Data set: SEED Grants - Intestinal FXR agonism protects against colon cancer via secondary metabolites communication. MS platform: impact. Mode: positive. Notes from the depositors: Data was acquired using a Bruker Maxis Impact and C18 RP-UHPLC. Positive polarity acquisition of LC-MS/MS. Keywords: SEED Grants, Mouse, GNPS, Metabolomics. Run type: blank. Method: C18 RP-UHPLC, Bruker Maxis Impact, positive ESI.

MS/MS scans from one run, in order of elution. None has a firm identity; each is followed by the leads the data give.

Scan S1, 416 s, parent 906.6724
101.098 ... 4
117.091 ... 100 C6H13O2+
118.096 ... 10
135.102 ... 4 C6H15O3+
173.119 ... 4
175.098 ... 6
175.133 ... 86
176.137 ... 9
233.175 ... 70
234.176 ... 10
291.217 ... 22 C15H31O5+
292.232 ... 6
349.256 ... 15 C18H37O6+
367.266 ... 4
407.297 ... 9
889.664 ... 5
890.645 ... 4
906.672 ... 72 precursor
[M+NH4]+ of C45H92O16; best candidate, uncertain: CC(O)COC(C)COC(C)COC(C)COC(C)COC(C)COC(C)COC(C)COC(C)COC(C)COC(C)COC(C)COC(C)COC(C)COC(C)CO. A better scan would help confirm this.
Chance of each structure for C45H92O16 [M+NH4]+: CC(O)COC(C)COC(C)COC(C)COC(C)COC(C)COC(C)COC(C)COC(C)COC(C)COC(C)COC(C)COC(C)COC(C)COC(C)CO, p=0.66; none of these, p=0.34

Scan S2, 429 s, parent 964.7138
86.099 ... 8
115.074 ... 18
117.092 ... 80 C6H13O2+
118.095 ... 12
157.121 ... 10
175.133 ... 100
176.134 ... 13
233.173 ... 53
234.178 ... 11
251.185 ... 9 C12H27O5+
291.217 ... 38 C15H31O5+
349.250 ... 11 C25H33O+
407.306 ... 8
408.304 ... 9
465.348 ... 15
947.678 ... 11
948.691 ... 8
964.711 ... 84 precursor
Likely CC(O)COC(C)COC(C)COC(C)COC(C)COC(C)COC(C)COC(C)COC(C)COC(C)COC(C)COC(C)COC(C)COC(C)COC(C)COC(C)CO (C48H98O17, [M+NH4]+).
Chance of each structure for C48H98O17 [M+NH4]+: CC(O)COC(C)COC(C)COC(C)COC(C)COC(C)COC(C)COC(C)COC(C)COC(C)COC(C)COC(C)COC(C)COC(C)COC(C)COC(C)CO, p=0.72; none of these, p=0.28

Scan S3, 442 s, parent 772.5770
97.064 ... 2
99.080 ... 10 C6H11O+
101.098 ... 3
115.076 ... 16 C6H11O2+
117.091 ... 10 C6H13O2+
157.122 ... 100
158.127 ... 7
159.133 ... 2
175.134 ... 7
215.164 ... 23 C12H23O3+
216.166 ... 3
233.173 ... 9
234.178 ... 2
273.203 ... 4
291.211 ... 2
331.246 ... 2
755.557 ... 2
772.576 ... 25 precursor
Tentative composition C39H82NO13+.
Chance of each structure for C39H78O13 [M+NH4]+: C=CCOCC(C)OCC(C)OCC(C)OCC(C)OCC(C)OCC(C)OCC(C)OCC(C)OCC(C)OCC(C)OCC(C)OCC(C)O (in silico), p=0.09; C=CCOC(C)COC(C)COC(C)COC(C)COC(C)COC(C)COC(C)COC(C)COC(C)COC(C)COC(C)COC(C)CO (in silico), p=0.04; none of these, p=0.87

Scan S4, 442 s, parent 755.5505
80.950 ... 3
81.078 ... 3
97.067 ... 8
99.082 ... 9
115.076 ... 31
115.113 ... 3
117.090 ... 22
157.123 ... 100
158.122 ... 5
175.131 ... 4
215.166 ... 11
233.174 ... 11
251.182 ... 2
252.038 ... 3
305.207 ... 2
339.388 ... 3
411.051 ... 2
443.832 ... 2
Low-mass fragments fit 115.076 C6H11O2+.

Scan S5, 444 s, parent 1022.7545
99.079 ... 8 C6H11O+
117.091 ... 100 C6H13O2+
118.099 ... 14
157.100 ... 4 C12H13+
175.133 ... 81
176.071 ... 6 C10H10NO2+
176.133 ... 8
215.171 ... 7
233.174 ... 68
291.218 ... 22 C18H29NO2+•
349.256 ... 10 C18H37O6+
407.303 ... 9
425.303 ... 4 C28H41O3+
520.501 ... 4
697.493 ... 4
1005.723 ... 5 C51H105O18+ (NH3 lost)
1006.739 ... 6
1022.750 ... 82 precursor
Tentative composition C51H108NO18+.

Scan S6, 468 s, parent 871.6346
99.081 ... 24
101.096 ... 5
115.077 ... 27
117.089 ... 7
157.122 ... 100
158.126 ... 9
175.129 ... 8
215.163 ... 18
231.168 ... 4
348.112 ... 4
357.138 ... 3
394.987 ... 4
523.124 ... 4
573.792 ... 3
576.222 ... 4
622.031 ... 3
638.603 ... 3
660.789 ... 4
Low-mass fragments fit 101.096 C6H13O+, 99.081 C6H11O+.

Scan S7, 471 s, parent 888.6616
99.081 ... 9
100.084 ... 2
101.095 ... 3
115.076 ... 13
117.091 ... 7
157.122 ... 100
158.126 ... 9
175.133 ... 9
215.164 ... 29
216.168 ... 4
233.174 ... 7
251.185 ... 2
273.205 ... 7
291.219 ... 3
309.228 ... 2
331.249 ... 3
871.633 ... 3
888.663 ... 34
Low-mass fragments fit 117.091 C6H13O2+, 115.076 C6H11O2+, 99.081 C6H11O+.

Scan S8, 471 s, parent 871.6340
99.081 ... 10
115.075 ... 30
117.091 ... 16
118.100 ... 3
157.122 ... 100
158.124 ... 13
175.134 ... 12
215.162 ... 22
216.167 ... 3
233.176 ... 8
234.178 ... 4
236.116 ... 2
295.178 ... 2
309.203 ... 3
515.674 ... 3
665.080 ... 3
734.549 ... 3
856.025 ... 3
Low-mass fragments fit 117.091 C6H13O2+, 99.081 C6H11O+.

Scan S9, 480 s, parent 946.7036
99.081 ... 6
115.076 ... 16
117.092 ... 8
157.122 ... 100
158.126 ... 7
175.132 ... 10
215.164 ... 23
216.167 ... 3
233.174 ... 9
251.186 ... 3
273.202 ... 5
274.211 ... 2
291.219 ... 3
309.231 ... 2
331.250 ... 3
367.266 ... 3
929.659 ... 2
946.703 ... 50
Low-mass fragments fit 115.076 C6H11O2+, 99.081 C6H11O+.

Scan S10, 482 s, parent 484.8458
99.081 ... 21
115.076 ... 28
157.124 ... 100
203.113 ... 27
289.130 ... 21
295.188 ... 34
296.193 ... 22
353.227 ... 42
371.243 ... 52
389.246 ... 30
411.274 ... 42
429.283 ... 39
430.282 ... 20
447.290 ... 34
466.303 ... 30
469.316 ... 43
Low-mass fragments fit 115.076 C6H11O2+, 99.081 C6H11O+.

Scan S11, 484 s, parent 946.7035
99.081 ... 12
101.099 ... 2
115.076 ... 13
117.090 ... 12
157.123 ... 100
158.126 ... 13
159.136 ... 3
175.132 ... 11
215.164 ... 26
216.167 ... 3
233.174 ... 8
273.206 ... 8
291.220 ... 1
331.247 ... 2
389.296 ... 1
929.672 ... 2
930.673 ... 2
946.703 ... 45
Low-mass fragments fit 115.076 C6H11O2+, 99.081 C6H11O+.

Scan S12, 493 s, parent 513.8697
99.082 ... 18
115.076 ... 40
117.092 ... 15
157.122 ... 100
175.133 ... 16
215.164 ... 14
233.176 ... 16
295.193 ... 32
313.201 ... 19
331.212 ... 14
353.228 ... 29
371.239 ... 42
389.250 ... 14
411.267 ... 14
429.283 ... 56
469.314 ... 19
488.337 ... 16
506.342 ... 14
Low-mass fragments fit 115.076 C6H11O2+.

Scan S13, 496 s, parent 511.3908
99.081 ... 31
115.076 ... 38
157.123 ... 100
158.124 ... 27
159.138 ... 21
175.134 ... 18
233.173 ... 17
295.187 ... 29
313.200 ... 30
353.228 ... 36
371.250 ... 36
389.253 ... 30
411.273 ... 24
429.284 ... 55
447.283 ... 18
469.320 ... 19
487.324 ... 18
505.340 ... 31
Low-mass fragments fit 159.138 C9H19O2+, 115.076 C6H11O2+, 99.081 C6H11O+.

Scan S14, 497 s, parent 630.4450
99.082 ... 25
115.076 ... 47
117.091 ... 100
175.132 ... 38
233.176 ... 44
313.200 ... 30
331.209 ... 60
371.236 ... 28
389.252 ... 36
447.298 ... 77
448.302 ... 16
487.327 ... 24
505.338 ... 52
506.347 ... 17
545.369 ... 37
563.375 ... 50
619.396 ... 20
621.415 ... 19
Tentative composition C32H66NNaO7P+. This ion alone may not settle the call.

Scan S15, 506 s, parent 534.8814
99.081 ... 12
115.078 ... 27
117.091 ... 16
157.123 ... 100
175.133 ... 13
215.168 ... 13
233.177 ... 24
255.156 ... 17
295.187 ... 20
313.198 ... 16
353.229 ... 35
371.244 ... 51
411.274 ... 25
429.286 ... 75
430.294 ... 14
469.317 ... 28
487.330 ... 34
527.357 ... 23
Low-mass fragments fit 117.091 C6H13O2+.

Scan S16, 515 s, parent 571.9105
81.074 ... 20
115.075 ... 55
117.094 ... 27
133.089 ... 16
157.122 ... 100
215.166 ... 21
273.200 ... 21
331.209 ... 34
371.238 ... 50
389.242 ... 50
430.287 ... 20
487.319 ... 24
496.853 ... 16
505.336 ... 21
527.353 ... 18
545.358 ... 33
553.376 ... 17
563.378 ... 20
Low-mass fragments fit 115.075 C6H11O2+.

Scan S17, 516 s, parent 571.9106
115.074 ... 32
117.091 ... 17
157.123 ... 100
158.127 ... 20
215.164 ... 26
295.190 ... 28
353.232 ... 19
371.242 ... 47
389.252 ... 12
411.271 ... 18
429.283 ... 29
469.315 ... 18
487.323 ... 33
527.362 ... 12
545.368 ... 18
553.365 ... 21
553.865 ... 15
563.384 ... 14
Low-mass fragments fit 117.091 C6H13O2+.

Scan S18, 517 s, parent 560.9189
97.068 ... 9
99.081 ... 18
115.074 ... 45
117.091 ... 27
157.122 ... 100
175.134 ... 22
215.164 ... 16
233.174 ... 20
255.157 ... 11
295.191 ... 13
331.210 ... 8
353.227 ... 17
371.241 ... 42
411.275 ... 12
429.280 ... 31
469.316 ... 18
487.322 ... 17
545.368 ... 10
Low-mass fragments fit 117.091 C6H13O2+, 99.081 C6H11O+.

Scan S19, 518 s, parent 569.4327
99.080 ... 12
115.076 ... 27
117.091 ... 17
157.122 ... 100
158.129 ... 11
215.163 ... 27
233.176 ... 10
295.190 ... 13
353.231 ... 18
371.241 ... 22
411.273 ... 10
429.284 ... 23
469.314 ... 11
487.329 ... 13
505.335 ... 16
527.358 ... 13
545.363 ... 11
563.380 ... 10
Candidate ion formulas, none certain: C33H62O5P+, score 0.12. Low-mass fragments fit 117.091 C6H13O2+.

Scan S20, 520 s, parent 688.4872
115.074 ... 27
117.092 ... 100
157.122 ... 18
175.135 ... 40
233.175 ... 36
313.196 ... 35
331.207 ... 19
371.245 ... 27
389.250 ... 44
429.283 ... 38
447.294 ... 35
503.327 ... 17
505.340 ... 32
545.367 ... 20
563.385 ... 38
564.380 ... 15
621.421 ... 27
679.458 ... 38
No annotation.

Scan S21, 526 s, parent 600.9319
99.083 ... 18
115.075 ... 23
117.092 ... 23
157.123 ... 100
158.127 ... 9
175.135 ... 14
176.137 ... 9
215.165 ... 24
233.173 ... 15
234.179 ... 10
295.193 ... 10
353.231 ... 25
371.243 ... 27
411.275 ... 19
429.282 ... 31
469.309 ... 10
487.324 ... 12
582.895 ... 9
Low-mass fragments fit 115.075 C6H11O2+.

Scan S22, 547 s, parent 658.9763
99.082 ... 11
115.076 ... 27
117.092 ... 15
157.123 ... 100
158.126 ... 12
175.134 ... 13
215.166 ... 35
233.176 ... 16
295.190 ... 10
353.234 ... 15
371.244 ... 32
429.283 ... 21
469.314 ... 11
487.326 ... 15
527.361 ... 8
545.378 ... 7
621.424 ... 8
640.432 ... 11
Low-mass fragments fit 115.076 C6H11O2+.

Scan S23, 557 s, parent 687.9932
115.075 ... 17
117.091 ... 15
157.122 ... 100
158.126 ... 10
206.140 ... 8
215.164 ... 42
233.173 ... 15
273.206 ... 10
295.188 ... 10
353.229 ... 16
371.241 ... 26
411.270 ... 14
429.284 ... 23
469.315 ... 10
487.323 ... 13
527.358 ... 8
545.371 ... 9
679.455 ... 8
Low-mass fragments fit 117.091 C6H13O2+, 115.075 C6H11O2+.

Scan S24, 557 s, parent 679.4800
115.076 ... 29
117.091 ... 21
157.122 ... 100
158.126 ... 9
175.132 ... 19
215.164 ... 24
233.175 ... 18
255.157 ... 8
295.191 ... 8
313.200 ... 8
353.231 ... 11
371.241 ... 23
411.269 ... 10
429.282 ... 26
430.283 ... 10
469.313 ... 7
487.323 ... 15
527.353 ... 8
Low-mass fragments fit 117.091 C6H13O2+.

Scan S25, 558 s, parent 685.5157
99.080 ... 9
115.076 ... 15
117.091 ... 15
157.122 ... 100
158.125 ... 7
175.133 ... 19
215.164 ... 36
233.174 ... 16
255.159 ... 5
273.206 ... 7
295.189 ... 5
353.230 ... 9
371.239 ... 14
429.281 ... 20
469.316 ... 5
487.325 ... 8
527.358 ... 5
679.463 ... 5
Low-mass fragments fit 117.091 C6H13O2+, 115.076 C6H11O2+, 99.080 C6H11O+.
